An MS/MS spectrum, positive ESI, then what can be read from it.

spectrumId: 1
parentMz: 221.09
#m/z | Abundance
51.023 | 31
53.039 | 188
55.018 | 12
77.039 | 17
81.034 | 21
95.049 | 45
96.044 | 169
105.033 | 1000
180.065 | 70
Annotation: Fragments with one fitting formula: 96.044 C5H6NO+, 53.039 C4H5+. Elutes at 6.1 min.

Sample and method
Organism: Homo sapiens
Instrument: Q Exactive
Preparation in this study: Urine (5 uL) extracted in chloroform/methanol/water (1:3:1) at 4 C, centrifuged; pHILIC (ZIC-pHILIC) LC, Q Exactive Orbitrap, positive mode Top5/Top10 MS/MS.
Method: pHILIC, Q Exactive, positive mode MS/MS
Smoking: NonSmoker
Extract: chloroform/methanol/water (1:3:1)
Clinical group: resistant hypertension patients
Material: urine
Title: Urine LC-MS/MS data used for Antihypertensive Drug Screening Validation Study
